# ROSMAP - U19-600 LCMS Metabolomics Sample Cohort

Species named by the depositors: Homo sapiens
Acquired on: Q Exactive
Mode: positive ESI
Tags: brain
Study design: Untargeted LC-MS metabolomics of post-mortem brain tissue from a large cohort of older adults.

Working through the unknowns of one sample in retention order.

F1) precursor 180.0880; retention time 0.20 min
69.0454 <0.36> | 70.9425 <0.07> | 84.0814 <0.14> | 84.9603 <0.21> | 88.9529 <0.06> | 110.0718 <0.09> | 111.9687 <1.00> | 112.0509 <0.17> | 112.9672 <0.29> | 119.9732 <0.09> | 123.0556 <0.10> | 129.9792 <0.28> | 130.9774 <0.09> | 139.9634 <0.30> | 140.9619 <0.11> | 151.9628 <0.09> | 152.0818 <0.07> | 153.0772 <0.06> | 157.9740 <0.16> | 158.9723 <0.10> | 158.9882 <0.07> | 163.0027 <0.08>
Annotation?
Fragments with one fitting formula: 153.0772 C6H9N4O+, 123.0556 C6H7N2O+, 112.0509 C4H6N3O+, 110.0718 C5H8N3+.

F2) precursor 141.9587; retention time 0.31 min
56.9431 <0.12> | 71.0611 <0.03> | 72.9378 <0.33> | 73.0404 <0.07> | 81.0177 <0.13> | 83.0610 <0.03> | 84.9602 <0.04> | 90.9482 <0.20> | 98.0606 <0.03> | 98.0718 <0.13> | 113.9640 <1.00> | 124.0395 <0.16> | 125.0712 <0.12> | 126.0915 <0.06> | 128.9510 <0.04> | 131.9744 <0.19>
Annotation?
Probably not a sample metabolite as such: iron adduct ion, FeC3H4NO2+. Confidence 0.97.

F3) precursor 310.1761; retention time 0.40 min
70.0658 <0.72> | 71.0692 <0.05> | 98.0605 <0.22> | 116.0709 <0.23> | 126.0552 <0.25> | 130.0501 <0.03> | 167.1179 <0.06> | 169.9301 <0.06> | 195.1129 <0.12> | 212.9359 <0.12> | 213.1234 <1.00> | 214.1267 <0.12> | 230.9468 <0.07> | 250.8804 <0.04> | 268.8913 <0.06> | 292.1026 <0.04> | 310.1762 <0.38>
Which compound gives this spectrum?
Likely Pro-Pro-Pro, O=C(O)C1CCCN1C(=O)C1CCCN1C(=O)C1CCCN1 or a close isomer (C15H23N3O4, [M+H]+). Likely class: Polypeptides. Confidence 0.76.
Structure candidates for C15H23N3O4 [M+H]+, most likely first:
- Pro-Pro-Pro, O=C(O)C1CCCN1C(=O)C1CCCN1C(=O)C1CCCN1, p=76%
- not listed, p=24%

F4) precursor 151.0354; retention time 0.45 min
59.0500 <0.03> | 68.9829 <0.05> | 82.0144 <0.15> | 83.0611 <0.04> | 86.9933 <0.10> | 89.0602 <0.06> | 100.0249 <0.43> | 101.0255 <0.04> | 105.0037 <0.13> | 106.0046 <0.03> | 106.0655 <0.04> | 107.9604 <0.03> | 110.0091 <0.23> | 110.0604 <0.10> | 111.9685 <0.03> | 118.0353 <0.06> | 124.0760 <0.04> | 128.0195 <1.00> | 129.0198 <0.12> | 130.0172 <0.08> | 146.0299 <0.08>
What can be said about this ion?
Probably not a sample metabolite as such: magnesium adduct ion, MgC5H7N2O2+. Confidence 0.79.

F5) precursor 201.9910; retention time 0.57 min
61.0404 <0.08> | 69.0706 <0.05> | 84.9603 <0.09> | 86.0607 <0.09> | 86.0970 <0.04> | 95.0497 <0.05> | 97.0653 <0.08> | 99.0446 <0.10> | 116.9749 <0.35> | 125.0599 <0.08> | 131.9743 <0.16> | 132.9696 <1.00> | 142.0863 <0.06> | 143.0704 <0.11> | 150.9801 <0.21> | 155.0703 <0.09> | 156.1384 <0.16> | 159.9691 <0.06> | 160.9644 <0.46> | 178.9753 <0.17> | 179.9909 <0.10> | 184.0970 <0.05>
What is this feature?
Likely inorganic or metal-containing ion. Confidence 0.80.

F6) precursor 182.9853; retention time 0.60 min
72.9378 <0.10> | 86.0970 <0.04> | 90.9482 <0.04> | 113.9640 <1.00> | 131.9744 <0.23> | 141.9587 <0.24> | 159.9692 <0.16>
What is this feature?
Likely inorganic or metal-containing ion. Confidence 0.80.

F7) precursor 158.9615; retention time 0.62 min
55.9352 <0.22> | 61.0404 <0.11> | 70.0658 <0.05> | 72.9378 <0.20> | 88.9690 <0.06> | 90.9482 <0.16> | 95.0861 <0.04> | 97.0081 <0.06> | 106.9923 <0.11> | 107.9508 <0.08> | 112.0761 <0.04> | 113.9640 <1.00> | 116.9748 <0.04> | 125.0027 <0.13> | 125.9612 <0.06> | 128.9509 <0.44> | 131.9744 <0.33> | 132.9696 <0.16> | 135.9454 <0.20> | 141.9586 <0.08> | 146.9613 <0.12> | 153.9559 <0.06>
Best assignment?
Likely inorganic or metal-containing ion. Confidence 0.80.

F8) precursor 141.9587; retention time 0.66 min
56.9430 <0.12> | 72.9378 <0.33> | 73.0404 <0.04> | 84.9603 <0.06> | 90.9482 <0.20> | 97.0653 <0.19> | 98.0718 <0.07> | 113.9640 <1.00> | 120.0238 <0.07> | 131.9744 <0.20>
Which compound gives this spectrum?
Likely inorganic or metal-containing ion. Confidence 0.80.

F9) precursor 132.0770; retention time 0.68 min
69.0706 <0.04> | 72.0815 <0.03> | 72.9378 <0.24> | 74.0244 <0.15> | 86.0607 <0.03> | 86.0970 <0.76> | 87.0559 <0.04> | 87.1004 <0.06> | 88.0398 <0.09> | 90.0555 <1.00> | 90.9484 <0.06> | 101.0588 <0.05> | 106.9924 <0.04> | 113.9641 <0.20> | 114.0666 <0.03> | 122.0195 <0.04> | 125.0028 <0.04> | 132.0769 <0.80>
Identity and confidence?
Likely Creatine, CN(CC(=O)O)C(=N)N (C4H9N3O2, [M+H]+).

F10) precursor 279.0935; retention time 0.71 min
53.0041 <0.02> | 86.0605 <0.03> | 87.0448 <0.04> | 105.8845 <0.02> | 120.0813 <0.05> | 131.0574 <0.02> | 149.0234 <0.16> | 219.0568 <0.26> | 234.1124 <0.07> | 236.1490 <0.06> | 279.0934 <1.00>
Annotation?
Fragments with one fitting formula: 120.0813 C8H10N+.

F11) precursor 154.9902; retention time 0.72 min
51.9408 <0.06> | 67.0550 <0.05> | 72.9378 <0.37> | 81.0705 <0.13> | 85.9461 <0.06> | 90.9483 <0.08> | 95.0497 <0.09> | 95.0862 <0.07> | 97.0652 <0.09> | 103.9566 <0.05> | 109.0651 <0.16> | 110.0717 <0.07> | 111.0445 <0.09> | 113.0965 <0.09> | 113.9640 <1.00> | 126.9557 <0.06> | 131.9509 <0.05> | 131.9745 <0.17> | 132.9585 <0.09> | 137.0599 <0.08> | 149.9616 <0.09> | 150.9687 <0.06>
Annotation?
Probably not a sample metabolite as such: iron adduct ion, FeC4H7N2O+. Confidence 0.89.

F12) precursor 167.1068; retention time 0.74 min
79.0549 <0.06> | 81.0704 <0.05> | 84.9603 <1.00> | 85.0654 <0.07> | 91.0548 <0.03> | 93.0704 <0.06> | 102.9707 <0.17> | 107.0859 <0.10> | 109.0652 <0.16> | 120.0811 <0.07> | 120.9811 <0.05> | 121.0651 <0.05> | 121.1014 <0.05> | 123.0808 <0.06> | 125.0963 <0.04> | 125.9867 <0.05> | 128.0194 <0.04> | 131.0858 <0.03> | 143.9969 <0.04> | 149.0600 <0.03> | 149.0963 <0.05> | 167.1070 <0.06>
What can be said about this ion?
Mass differences fit C2H4O2 to 107.0859. C10H15O2+; most likely C10H14O2 as [M+H]+. No structure assigned. Some main peaks are unassigned, so the spectrum may be mixed.

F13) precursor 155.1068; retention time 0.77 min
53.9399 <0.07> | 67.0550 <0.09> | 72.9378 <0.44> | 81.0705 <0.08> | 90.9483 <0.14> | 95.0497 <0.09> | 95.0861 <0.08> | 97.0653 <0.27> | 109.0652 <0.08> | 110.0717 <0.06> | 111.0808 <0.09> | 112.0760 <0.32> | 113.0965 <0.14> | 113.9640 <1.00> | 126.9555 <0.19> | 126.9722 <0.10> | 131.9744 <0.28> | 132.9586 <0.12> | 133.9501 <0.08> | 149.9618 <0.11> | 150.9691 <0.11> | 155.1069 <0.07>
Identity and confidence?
Mass differences fit C2H2O to 113.0965. C9H15O2+; most likely C9H14O2 as [M+H]+. No structure assigned. Some main peaks are unassigned, so the spectrum may be mixed.

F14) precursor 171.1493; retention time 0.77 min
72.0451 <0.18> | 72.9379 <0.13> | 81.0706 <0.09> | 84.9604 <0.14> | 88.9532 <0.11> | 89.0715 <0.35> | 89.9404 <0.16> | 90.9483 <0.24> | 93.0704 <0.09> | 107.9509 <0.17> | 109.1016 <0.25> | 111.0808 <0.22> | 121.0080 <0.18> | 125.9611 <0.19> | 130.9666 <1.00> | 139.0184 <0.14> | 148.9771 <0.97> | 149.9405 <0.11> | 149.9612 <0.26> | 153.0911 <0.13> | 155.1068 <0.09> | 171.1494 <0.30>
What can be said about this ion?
Ion formula probably C9H19N2O+. Some main peaks are unassigned, so the spectrum may be mixed.

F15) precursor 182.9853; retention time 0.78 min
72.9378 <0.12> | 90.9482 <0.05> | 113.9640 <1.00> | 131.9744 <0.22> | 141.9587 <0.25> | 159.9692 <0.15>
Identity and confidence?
Likely inorganic or metal-containing ion. Confidence 0.80.

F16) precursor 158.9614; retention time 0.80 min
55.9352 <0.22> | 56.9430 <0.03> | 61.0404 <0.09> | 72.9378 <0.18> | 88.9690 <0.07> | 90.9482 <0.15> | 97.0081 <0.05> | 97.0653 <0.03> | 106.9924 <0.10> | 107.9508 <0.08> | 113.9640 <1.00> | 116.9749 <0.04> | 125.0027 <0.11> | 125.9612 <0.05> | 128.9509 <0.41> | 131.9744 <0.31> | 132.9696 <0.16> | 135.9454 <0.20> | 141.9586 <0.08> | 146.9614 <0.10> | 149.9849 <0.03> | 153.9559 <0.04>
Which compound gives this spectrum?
Likely inorganic or metal-containing ion. Confidence 0.80.

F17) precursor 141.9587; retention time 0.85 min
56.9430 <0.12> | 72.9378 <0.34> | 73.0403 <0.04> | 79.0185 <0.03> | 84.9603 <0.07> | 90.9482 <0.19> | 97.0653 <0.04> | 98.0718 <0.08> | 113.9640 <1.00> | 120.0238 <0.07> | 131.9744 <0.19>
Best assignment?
Likely inorganic or metal-containing ion. Confidence 0.80.

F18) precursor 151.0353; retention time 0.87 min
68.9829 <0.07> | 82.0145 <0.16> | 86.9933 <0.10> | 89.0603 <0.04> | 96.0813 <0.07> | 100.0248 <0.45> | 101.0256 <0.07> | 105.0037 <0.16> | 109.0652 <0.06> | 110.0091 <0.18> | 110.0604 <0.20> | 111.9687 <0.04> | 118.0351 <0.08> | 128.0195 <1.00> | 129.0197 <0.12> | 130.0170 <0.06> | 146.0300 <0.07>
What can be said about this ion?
Probably not a sample metabolite as such: magnesium adduct ion, MgC5H7N2O2+. Confidence 0.79.

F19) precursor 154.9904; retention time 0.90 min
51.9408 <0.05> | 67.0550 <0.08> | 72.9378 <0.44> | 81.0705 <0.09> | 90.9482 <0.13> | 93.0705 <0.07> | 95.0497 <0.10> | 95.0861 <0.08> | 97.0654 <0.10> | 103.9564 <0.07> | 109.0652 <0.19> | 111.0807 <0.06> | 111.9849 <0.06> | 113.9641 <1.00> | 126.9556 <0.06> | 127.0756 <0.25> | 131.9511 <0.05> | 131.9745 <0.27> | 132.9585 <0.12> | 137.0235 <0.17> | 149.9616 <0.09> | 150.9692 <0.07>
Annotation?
Likely inorganic or metal-containing ion. Confidence 0.80.

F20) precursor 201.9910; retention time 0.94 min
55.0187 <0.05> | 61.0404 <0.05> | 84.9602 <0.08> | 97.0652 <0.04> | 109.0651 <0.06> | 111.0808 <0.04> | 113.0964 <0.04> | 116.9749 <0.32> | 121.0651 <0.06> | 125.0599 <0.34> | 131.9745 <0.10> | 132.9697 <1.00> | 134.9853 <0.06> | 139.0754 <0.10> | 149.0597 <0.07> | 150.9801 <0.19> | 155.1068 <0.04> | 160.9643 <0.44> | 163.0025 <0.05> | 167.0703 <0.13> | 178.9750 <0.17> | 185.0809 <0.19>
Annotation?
Likely inorganic or metal-containing ion. Confidence 0.80.

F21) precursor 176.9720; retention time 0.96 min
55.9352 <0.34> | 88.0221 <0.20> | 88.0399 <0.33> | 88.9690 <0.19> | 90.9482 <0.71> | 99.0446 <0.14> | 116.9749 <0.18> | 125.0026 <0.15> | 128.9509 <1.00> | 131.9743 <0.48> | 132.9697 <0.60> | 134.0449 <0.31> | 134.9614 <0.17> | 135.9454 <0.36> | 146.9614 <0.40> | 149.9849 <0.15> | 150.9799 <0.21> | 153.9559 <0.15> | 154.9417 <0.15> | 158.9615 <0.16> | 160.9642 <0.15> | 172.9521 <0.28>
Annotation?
Likely inorganic or metal-containing ion. Confidence 0.80.

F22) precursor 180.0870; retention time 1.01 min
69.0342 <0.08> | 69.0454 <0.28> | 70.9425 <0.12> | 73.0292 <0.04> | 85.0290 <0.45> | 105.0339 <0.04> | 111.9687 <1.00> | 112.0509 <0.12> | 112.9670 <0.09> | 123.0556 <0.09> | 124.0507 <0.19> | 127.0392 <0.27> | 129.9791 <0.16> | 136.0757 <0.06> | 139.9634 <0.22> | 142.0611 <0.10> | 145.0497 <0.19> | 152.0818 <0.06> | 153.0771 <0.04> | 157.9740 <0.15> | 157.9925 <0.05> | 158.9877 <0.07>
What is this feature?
Mass differences fit H2O + NH3 to 145.0497. The ion is C6H14NO5+. This scan alone may not settle the call. Some main peaks are unassigned, so the spectrum may be mixed.
